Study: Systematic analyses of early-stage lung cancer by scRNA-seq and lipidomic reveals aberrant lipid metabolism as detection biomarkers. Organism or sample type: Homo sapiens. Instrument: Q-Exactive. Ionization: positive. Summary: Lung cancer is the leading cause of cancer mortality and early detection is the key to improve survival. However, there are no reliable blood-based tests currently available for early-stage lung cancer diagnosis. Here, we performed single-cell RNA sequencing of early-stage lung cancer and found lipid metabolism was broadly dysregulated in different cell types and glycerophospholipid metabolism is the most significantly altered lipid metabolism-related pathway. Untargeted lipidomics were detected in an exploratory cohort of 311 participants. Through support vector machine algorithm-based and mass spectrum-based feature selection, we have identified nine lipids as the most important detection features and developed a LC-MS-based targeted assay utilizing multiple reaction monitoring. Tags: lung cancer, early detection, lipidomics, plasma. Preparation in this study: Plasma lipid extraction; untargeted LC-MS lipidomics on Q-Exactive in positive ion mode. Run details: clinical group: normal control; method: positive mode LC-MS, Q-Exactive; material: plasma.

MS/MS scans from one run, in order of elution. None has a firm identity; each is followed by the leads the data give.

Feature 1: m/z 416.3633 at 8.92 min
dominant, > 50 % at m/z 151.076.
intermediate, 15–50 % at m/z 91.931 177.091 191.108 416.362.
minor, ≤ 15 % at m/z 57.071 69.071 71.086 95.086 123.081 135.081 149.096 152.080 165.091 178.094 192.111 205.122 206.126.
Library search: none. Candidate ion formulas, none certain: C26H46N3O+ (score 0.22, explains 71%). Fragments with one fitting formula: 71.086 C5H11+.

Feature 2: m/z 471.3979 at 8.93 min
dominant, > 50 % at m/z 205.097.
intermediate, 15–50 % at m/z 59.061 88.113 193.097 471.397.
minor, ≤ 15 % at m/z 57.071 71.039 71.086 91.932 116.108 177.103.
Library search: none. Candidate ion formulas, none certain: C30H51N2O2+ (score 0.15, explains 89%). Fragments with one fitting formula: 88.113 C5H14N+, 71.086 C5H11+, 59.061 C2H7N2+, 57.071 C4H9+.

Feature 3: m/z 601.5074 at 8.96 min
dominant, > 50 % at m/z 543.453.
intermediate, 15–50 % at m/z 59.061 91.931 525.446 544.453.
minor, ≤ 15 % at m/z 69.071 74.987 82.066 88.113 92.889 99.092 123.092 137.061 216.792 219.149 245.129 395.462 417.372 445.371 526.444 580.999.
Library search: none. Formula: undetermined. Fragments with one fitting formula: 88.113 C5H14N+, 82.066 C5H8N+, 59.061 C2H7N2+.

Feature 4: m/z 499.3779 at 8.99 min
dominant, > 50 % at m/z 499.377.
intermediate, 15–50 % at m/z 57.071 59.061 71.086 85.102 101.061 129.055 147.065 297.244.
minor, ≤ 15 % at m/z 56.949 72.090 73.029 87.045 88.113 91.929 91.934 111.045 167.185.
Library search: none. Formula: undetermined. Fragments with one fitting formula: 88.113 C5H14N+, 87.045 C4H7O2+, 85.102 C6H13+, 73.029 C3H5O2+, 71.086 C5H11+, 59.061 C2H7N2+, 57.071 C4H9+.

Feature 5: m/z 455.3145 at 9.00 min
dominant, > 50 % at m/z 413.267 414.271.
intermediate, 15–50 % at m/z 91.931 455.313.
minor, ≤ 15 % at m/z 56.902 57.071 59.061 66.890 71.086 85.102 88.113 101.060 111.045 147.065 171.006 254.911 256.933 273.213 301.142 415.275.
Ion formula probably C27H44NaO4+.

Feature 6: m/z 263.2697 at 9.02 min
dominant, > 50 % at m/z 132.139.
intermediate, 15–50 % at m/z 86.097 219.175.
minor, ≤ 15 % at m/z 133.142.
Ion formula probably C14H35N2O2+. (p = 0.78).
Fragment ions: 86.097: C5H12N+; 132.139: C7H18NO+

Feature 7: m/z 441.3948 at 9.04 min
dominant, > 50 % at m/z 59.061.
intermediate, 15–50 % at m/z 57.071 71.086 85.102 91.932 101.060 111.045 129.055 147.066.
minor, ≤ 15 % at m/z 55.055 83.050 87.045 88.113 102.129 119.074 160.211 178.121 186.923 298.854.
Ion C27H53O4+, likely [M+H]+ of C27H52O4; structure open. Class: Fatty Acyls. (p = 0.89).
Fragment ions: 55.055: C4H7+; 57.071: C4H9+; 71.086: C5H11+; 83.050: C5H7O+; 85.102: C6H13+; 101.060: C5H9O2+; 111.045: C6H7O2+; 129.055: C6H9O3+; 147.066: C6H11O4+
Chance of each structure for C27H52O4 [M+H]+: CCCCCCCCCCCCCOC(=O)CCCCC(=O)OCCCCCCCC (in silico) (0.14); none of these (0.86)

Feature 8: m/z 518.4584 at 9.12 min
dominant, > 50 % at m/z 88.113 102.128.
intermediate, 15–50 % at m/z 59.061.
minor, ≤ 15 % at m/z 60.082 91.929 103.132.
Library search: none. Formula: undetermined. Fragments with one fitting formula: 102.128 C6H16N+, 88.113 C5H14N+, 60.082 C3H10N+, 59.061 C2H7N2+.

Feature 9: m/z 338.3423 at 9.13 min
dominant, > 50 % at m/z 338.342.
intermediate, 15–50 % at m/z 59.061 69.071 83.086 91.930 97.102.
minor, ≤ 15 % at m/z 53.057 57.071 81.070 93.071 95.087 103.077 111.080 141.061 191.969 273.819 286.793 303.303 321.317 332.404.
The ion is C22H44NO+. (p = 1.00).
Fragment ions: 57.071: C4H9+; 69.071: C5H9+; 81.070: C6H9+; 83.086: C6H11+; 93.071: C7H9+; 95.087: C7H11+; 97.102: C7H13+; 111.080: C7H11O+; 321.317: C22H41O+ (NH3 lost); 338.342: C22H44NO+ (precursor)

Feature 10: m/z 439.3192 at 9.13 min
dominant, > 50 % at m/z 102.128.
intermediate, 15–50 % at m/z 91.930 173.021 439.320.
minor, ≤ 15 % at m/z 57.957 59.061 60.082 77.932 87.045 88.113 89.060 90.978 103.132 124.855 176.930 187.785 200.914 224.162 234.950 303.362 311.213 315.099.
The ion is C27H44NaO3+. This ion alone may not settle the call. Much of the strong signal is not assigned to this ion.

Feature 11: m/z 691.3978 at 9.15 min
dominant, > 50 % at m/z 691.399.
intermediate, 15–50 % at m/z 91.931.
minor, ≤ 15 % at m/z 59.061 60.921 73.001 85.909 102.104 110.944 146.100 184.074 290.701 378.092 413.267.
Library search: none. Formula: undetermined. Fragments with one fitting formula: 102.104 C4H12N3+, 59.061 C2H7N2+.

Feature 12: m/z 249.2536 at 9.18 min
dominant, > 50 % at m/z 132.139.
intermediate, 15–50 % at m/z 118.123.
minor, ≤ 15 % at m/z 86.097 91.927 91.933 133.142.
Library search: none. Formula: undetermined. Fragments with one fitting formula: 132.139 C7H18NO+, 118.123 C6H16NO+.

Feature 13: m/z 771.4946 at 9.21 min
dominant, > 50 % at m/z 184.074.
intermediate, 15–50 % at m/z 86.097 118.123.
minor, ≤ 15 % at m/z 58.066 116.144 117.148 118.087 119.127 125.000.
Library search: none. Formula: undetermined. Fragments with one fitting formula: 118.123 C6H16NO+, 118.087 C5H12NO2+, 86.097 C5H12N+.

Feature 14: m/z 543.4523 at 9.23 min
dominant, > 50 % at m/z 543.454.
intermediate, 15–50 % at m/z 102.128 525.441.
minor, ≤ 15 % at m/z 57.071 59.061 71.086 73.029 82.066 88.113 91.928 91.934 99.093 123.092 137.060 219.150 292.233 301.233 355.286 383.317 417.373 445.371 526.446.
Ion formula probably C34H59N2O3+. (p = 0.61).
Fragment ions: 57.071: C4H9+; 59.061: C2H7N2+; 71.086: C5H11+; 73.029: C3H5O2+; 82.066: C5H8N+; 88.113: C5H14N+; 99.093: C5H11N2+; 102.128: C6H16N+; 123.092: C7H11N2+; 137.060: C8H9O2+; 219.150: C13H19N2O+; 417.373: C28H49O2+; 445.371: C29H49O3+ (C5H10N2 lost); 525.441: C34H57N2O2+ (H2O lost); 543.454: C34H59N2O3+ (precursor)

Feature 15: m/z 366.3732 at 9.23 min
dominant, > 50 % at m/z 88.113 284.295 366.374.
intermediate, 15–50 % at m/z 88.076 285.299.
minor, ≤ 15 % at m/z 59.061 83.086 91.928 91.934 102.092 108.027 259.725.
Ion C24H48NO+, likely [M+H]+ of C24H47NO; structure open. (p = 0.75).
Fragment ions: 83.086: C6H11+; 88.076: C4H10NO+; 88.113: C5H14N+; 102.092: C5H12NO+; 284.295: C18H38NO+ (C6H10 lost); 366.374: C24H48NO+ (precursor)
Chance of each structure for C24H47NO [M+H]+: N-cyclohexyloctadecanamide, CCCCCCCCCCCCCCCCCC(=O)NC1CCCCC1 (0.30); amylamine-C19:1, CCCCCCCCC=CCCCCCCCCC(=O)NCCCCC (0.04); none of these (0.66)

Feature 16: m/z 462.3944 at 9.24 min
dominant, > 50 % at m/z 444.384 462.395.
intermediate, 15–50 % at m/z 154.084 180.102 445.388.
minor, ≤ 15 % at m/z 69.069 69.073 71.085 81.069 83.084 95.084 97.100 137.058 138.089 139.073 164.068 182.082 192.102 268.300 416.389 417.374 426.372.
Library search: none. Formula: undetermined. Losses from the precursor: H2O to 444.384. Fragments with one fitting formula: 69.069 C5H9+.

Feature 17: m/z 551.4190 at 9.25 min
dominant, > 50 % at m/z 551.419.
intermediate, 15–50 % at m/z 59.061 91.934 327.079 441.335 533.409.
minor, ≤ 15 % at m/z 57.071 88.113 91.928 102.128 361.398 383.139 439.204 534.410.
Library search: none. Formula: undetermined. Losses from the precursor: H2O to 533.409. Fragments with one fitting formula: 102.128 C6H16N+, 88.113 C5H14N+, 59.061 C2H7N2+, 57.071 C4H9+.

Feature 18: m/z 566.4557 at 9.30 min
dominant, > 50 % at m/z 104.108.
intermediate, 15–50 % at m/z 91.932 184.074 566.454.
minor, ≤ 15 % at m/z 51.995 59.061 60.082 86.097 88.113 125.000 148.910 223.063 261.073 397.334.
Likely the lipid PC O-22:0 (C30H64NO6P, [M+H]+). (p = 0.81).
Fragment ions: 60.082: C3H10N+; 86.097: C5H12N+; 88.113: C5H14N+; 104.108: C5H14NO+; 125.000: C2H6O4P+; 566.454: C30H65NO6P+ (precursor)

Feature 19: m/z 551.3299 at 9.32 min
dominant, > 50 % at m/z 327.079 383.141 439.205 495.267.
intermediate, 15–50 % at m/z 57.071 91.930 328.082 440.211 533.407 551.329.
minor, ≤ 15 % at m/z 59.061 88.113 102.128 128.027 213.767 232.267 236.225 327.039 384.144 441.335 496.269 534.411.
Tentatively bis(2,4-ditert-butylphenyl) phenyl phosphate, CC(C)(C)c1ccc(OP(=O)(Oc2ccccc2)Oc2ccc(C(C)(C)C)cc2C(C)(C)C)c(C(C)(C)C)c1 (C34H47O4P, [M+H]+). Class: Organic phosphoric acids and derivatives. (p = 0.68).
Fragment ions: 57.071: C4H9+; 327.079: C18H16O4P+; 383.141: C22H24O4P+; 439.205: C26H32O4P+; 495.267: C30H40O4P+ (C4H8 lost); 551.329: C34H48O4P+ (precursor)
Chance of each structure for C34H47O4P [M+H]+: bis(2,4-ditert-butylphenyl) phenyl phosphate, CC(C)(C)c1ccc(OP(=O)(Oc2ccccc2)Oc2ccc(C(C)(C)C)cc2C(C)(C)C)c(C(C)(C)C)c1 (0.68); none of these (0.32)

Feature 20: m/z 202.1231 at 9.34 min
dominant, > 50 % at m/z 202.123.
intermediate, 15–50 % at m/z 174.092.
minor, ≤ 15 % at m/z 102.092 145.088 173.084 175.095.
Tentatively 6-ethoxy-2,4-dimethylquinoline, CCOc1ccc2nc(C)cc(C)c2c1 (C13H15NO, [M+H]+). (p = 0.66).
Fragment ions: 174.092: C11H12NO+ (C2H4 lost); 202.123: C13H16NO+ (precursor)
Chance of each structure for C13H15NO [M+H]+: 6-ethoxy-2,4-dimethylquinoline, CCOc1ccc2nc(C)cc(C)c2c1 (0.66); none of these (0.34)

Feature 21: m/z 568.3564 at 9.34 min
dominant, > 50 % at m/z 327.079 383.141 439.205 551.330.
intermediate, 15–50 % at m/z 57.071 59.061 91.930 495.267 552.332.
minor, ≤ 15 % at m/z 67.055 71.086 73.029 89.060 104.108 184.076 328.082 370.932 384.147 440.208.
Ion C34H51NO4P+, likely [M+NH4]+ of C34H47O4P; structure open. Class: Organic phosphoric acids and derivatives. (p = 0.89).
Fragment ions: 57.071: C4H9+; 327.079: C18H16O4P+; 383.141: C22H24O4P+; 439.205: C26H32O4P+; 495.267: C30H40O4P+ (C4H11N lost); 551.330: C34H48O4P+ (NH3 lost)
Chance of each structure for C34H47O4P [M+NH4]+: bis(2,4-ditert-butylphenyl) phenyl phosphate, CC(C)(C)c1ccc(OP(=O)(Oc2ccccc2)Oc2ccc(C(C)(C)C)cc2C(C)(C)C)c(C(C)(C)C)c1 (0.44); CC(C)(C)c1ccc(OP(=O)(Oc2ccc(C(C)(C)C)cc2)Oc2ccc(C(C)(C)C)cc2C(C)(C)C)cc1 (in silico) (0.04); none of these (0.52)

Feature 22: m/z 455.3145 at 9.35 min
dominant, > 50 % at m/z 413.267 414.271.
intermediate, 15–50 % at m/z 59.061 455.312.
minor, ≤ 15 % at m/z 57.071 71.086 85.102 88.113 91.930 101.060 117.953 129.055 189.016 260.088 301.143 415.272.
Ion formula probably C27H44NaO4+. (p = 0.58).
Fragment ions: 57.071: C4H9+; 71.086: C5H11+; 129.055: C6H9O3+; 189.016: C8H6NaO4+; 301.143: C16H22NaO4+; 413.267: C24H38NaO4+ (C3H6 lost); 455.312: C27H44NaO4+ (precursor)
Chance of each structure for C27H44O4 [M+Na]+: 1-O-hexadecyl 2-O-propan-2-yl benzene-1,2-dicarboxylate, CCCCCCCCCCCCCCCCOC(=O)c1ccccc1C(=O)OC(C)C (0.29); none of these (0.71)
